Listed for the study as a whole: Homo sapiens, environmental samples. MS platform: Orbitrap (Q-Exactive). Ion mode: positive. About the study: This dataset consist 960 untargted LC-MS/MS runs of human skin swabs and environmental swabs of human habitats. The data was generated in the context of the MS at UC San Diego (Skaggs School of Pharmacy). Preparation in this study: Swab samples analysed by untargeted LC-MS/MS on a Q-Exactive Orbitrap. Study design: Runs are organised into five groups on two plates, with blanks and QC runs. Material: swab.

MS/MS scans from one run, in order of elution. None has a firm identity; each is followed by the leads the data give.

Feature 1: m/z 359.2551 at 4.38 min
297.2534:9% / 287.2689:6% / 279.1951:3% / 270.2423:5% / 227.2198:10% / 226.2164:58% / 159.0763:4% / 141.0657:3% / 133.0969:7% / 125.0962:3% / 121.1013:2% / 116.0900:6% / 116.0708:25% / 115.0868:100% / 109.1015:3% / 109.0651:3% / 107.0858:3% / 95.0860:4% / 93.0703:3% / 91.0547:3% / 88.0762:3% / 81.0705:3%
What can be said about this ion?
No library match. Candidate ion formulas, none certain: C18H35N2O5+ (90% of fragment height). By mass alone: 116.0708 C5H10NO2+, 115.0868 C5H11N2O+.

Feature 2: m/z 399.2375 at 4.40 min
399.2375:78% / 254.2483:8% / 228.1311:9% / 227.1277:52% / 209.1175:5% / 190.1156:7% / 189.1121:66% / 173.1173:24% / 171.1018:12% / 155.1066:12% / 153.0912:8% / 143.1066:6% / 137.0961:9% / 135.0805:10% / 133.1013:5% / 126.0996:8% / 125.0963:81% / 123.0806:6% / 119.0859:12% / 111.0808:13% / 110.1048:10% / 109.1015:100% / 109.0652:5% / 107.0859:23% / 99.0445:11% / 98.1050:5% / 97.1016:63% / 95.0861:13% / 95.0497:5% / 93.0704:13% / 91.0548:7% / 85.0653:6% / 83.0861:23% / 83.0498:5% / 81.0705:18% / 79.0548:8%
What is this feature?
Peaks explained: 189.1121 C9H17O4+, 125.0963 C8H13O+, 109.1015 C8H13+. Likely formula C21H34O7 ([M+H]+, ion C21H35O7+).

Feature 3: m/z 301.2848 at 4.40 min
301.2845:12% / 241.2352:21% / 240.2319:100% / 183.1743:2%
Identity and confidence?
Likely lauramidopropyl dimethylamine oxide, CCCCCCCCCCCC(=O)NCCC[N+](C)(C)[O-] or a close isomer (C17H36N2O2, [M+H]+). Likely class: Fatty Acyls.
Structure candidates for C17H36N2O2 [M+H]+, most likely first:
  lauramidopropyl dimethylamine oxide, CCCCCCCCCCCC(=O)NCCC[N+](C)(C)[O-] (0.76)
  none of these (0.24)

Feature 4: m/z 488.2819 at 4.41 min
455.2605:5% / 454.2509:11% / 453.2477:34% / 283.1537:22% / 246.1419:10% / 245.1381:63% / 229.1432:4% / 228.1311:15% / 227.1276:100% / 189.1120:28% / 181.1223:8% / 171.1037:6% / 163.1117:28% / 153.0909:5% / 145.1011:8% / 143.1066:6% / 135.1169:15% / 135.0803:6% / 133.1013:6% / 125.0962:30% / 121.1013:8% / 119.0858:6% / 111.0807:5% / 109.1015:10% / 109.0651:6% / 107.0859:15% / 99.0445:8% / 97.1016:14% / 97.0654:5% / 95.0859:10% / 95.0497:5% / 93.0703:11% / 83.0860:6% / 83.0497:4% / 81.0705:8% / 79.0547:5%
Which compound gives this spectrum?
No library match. Formula: undetermined. By mass alone: 135.1169 C10H15+, 125.0962 C8H13O+, 107.0859 C8H11+.

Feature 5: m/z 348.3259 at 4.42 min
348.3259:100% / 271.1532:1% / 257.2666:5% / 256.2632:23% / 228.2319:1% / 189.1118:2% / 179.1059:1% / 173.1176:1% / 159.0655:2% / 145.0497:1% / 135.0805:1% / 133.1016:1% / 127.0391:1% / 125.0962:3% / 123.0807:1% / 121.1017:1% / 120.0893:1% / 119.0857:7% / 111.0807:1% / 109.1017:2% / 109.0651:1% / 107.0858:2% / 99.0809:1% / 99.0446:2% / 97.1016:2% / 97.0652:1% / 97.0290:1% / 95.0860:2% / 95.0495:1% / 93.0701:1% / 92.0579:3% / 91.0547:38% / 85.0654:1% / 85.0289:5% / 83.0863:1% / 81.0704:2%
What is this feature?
Main product ions: 256.2632 C16H34NO+, 125.0962 C8H13O+, 119.0857 C9H11+, 109.1017 C8H13+, 95.0860 C7H11+, 91.0547 C7H7+. Likely formula C23H42NO ([M]+, ion C23H42NO+). Likely class: Benzene and substituted derivatives.

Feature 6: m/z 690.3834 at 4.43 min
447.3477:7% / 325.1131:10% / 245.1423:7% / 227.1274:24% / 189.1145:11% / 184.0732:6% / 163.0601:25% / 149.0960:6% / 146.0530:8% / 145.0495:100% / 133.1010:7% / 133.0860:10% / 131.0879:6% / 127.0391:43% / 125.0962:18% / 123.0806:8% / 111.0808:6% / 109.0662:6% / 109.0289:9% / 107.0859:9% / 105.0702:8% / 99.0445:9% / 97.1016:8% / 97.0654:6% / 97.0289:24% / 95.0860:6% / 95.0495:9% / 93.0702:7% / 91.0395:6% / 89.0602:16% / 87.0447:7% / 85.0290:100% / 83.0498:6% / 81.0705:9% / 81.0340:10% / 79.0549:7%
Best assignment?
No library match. Candidate ion formulas, none certain: C37H56NO11+ (97% of fragment height). By mass alone: 127.0391 C6H7O3+, 97.0289 C5H5O2+, 85.0290 C4H5O2+.

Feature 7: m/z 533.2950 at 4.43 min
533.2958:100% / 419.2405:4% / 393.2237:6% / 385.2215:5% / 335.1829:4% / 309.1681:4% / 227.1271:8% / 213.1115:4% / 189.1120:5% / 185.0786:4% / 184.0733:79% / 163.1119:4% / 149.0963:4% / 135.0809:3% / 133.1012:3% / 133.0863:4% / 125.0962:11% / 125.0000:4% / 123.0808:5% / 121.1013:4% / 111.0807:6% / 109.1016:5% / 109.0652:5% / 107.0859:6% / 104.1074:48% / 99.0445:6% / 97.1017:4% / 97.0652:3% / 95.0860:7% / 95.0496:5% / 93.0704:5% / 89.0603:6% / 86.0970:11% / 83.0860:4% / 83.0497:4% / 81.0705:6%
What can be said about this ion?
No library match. Formula: undetermined. By mass alone: 125.0962 C8H13O+, 104.1074 C5H14NO+, 86.0970 C5H12N+. Commonly read as 104.1074 (choline), though other structures fit.

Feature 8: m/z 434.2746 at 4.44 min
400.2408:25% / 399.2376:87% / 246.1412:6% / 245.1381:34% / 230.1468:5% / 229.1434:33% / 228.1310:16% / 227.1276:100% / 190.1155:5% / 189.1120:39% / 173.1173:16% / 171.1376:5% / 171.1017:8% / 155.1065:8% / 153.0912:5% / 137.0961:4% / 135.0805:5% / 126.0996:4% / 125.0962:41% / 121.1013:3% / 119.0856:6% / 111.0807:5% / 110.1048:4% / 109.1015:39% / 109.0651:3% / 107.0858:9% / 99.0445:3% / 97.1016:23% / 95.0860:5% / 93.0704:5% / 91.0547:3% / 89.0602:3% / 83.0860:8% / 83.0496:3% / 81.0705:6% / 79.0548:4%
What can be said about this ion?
Likely formula C21H36O8 ([M+NH4]+, ion C21H40NO8+).

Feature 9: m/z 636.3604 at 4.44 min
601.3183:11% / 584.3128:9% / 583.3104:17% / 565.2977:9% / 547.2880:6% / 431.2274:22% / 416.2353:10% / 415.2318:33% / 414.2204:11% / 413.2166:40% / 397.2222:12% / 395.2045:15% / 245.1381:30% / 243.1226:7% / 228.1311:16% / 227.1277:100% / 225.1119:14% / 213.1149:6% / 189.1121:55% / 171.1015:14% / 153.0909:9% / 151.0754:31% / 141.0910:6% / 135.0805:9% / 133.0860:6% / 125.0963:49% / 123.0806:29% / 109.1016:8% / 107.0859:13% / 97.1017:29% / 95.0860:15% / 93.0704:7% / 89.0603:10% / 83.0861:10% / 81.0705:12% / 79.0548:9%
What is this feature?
Assigned ions: 227.1277 C12H19O4+, 189.1121 C9H17O4+. Ion formula probably C30H54NO13+.

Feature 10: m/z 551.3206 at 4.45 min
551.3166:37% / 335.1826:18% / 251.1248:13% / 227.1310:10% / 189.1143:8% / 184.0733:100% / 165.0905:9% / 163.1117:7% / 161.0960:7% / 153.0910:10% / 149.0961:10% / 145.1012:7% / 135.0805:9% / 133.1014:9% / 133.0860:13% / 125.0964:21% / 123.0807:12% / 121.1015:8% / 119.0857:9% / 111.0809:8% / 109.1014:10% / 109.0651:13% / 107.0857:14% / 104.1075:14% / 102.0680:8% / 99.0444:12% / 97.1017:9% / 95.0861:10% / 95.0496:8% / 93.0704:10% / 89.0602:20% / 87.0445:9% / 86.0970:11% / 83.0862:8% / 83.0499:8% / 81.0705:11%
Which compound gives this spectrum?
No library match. Formula: undetermined. By mass alone: 125.0964 C8H13O+, 104.1075 C5H14NO+, 89.0602 C4H9O2+. Commonly read as 89.0602 (polyethylene glycol unit), though other structures fit.

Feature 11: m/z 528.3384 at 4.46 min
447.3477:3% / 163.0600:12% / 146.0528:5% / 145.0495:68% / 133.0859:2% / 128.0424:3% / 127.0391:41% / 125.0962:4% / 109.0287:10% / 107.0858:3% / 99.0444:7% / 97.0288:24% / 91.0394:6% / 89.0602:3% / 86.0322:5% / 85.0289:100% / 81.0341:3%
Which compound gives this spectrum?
Fragment formulas: 145.0495 C6H9O4+, 127.0391 C6H7O3+, 85.0289 C4H5O2+. Tentatively CCCCCCCCCCCCOC1OC(CO)C(OC2OC(CO)C(O)C(O)C2O)C(O)C1O or a related isomer (C24H46O11, [M+NH4]+).
Structure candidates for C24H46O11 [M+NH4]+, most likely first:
  CCCCCCCCCCCCOC1OC(COC2OC(CO)C(O)C(O)C2O)C(O)C(O)C1O (0.06)
  CCCCCCCCCCCCOC1OC(CO)C(OC2OC(CO)C(O)C(O)C2O)C(O)C1O (0.04)
  none of these (0.90)

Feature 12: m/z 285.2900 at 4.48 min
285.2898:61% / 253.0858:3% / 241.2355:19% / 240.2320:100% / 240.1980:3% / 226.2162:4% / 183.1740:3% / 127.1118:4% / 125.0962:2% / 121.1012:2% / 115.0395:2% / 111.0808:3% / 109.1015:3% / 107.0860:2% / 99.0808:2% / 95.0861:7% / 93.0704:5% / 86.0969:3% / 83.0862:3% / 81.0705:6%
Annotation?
Likely N-[3-(Dimethylamino)propyl]dodecanamide, CCCCCCCCCCCC(=O)NCCCN(C)C or a close isomer (C17H36N2O, [M+H]+). Likely class: Fatty Acyls.
Structure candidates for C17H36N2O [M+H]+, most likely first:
  N-[3-(Dimethylamino)propyl]dodecanamide, CCCCCCCCCCCC(=O)NCCCN(C)C (0.86)
  none of these (0.14)

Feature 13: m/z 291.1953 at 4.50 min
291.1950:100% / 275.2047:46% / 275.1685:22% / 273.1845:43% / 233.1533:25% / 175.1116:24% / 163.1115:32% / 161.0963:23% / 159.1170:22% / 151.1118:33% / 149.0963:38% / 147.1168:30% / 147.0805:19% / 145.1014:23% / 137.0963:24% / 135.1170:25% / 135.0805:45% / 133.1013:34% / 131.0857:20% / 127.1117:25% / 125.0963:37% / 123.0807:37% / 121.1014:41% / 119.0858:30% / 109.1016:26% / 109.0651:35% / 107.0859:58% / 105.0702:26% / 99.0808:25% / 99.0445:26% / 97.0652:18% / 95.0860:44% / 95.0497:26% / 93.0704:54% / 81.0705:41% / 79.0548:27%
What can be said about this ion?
Fragments: 135.0805 C9H11O+, 107.0859 C8H11+, 95.0860 C7H11+, 93.0704 C7H9+. Likely formula C18H26O3 ([M+H]+, ion C18H27O3+).

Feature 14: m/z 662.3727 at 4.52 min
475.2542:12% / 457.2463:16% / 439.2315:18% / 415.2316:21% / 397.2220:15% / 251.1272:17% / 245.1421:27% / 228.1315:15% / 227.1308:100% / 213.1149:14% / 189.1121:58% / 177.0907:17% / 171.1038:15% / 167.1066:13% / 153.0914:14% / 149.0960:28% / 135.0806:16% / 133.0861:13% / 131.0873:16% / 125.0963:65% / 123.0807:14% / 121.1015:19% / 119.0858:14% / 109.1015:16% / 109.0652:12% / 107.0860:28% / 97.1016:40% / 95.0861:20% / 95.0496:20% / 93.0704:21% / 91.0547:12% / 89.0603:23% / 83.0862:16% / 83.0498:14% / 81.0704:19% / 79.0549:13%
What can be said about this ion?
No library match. Candidate ion formulas, none certain: C32H56NO13+ (96% of fragment height). By mass alone: 125.0963 C8H13O+, 107.0860 C8H11+, 97.1016 C7H13+.

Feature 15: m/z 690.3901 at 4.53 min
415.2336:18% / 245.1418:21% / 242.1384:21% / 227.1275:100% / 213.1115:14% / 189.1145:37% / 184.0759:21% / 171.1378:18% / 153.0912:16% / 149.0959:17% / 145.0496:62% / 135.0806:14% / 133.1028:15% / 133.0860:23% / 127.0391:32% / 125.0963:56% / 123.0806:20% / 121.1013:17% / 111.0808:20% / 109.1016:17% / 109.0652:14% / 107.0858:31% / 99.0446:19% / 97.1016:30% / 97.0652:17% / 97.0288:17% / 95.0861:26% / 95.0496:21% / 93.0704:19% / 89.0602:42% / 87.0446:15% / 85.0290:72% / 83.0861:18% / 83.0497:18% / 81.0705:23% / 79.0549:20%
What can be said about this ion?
Ion formula C30H60NO16+; adduct and structure open. A better scan would help confirm this.

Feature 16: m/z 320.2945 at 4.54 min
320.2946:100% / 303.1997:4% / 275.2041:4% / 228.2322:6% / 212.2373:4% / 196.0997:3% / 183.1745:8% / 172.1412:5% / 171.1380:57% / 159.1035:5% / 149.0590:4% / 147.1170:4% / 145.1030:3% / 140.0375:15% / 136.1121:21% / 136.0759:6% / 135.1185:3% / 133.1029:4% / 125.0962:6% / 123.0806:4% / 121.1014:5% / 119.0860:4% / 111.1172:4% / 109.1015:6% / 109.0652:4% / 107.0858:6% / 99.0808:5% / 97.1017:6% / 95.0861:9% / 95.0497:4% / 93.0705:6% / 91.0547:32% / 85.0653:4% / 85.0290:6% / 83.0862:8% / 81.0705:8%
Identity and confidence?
Assigned ions: 183.1745 C12H23O+, 136.1121 C9H14N+, 95.0861 C7H11+, 91.0547 C7H7+. Ion formula C21H38NO+; adduct and structure open. Likely class: Benzene and substituted derivatives.
Structure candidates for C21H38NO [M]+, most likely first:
  benzyl-(2-hydroxydodecyl)-dimethylazanium, CCCCCCCCCCC(O)C[N+](C)(C)Cc1ccccc1 (0.13)
  CCCCCCCCCCCC(O)[N+](C)(C)Cc1ccccc1 (in silico) (0.03)
  none of these (0.84)
